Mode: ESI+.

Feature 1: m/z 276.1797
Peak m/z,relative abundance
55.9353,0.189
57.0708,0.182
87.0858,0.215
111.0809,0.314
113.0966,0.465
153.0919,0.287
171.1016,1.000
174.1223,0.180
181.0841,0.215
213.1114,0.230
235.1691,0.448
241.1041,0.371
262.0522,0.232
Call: Ion formula probably C13H26NO5+. It comes off at 9.3 min. Energy setting: 30.

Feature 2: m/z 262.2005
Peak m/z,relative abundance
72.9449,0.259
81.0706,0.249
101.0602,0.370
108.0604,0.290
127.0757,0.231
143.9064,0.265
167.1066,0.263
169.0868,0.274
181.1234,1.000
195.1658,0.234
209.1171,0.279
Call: Fragments: 181.1234 C11H17O2+, 101.0602 C5H9O2+. Ion formula probably C13H28NO4+. (p = 0.82). It comes off at 9.3 min. Energy setting: 30.

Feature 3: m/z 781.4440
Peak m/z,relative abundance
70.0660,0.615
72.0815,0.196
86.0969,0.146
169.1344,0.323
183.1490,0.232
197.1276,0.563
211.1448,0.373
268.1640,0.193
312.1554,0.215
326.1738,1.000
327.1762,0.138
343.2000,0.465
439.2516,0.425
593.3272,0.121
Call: Fragments with one fitting formula: 169.1344 C9H17N2O+, 86.0969 C5H12N+, 72.0815 C4H10N+. It comes off at 9.3 min. Energy setting: 30.

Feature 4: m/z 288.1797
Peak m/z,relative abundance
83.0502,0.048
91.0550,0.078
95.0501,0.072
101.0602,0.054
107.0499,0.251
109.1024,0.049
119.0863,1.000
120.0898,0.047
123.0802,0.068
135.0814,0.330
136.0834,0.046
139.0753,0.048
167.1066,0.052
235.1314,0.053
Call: Peaks explained: 135.0814 C9H11O+, 123.0802 C8H11O+, 119.0863 C9H11+, 107.0499 C7H7O+, 95.0501 C6H7O+, 91.0550 C7H7+. Ion C14H26NO5+, likely [M+NH4]+ of C14H22O5; structure open. (p = 0.82). It comes off at 9.3 min. Energy setting: 30.

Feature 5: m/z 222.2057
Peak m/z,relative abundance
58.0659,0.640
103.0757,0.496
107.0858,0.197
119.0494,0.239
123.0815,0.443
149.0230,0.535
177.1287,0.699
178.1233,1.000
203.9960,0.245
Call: Unknown. It comes off at 9.3 min. Energy setting: 30.

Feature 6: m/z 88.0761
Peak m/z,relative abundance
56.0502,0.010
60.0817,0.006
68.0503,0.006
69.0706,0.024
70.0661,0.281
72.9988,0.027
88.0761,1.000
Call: Losses from the precursor: H2O to 70.0661. Ion formula C4H10NO+; adduct and structure open. (p = 0.92). It comes off at 9.3 min. Energy setting: 30.
Possible structures (probability): Diethanolamine, OCCNCCO as [M+H-H2O]+ 0.28; 1,2-dimethylaziridin-2-ol, CN1CC1(C)O as [M+H]+ 0.05; 2-(1-Aziridinyl)ethanol, OCCN1CC1 as [M+H]+ 0.04; none of these 0.63

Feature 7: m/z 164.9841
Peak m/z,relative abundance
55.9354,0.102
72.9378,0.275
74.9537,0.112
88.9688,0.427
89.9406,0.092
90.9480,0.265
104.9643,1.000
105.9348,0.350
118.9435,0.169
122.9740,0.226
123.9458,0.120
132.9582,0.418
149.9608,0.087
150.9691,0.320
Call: Likely inorganic or metal-containing ion. (p = 0.80). It comes off at 9.3 min. Energy setting: 30.

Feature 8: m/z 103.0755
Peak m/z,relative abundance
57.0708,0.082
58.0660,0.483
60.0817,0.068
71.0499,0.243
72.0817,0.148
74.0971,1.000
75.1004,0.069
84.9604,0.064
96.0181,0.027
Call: Losses from the precursor: CH4O to 71.0499. Ion formula probably C5H11O2+. It comes off at 9.3 min. Energy setting: 30.

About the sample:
Organism or sample type: Homo sapiens
MS platform: Agilent 6545 QTOF
Preparation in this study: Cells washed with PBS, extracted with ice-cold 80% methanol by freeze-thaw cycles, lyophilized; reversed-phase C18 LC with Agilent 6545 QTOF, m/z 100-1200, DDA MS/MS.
This injection: extract: 80% methanol; material: breast cancer cells; genotype: control (empty vector); strain: MDA-MB-231; chromatography: Reversed phase; Agilent InfityLab Poroshell 120 SB-C18 (100 x 2.1mm, 2.7um)
Project: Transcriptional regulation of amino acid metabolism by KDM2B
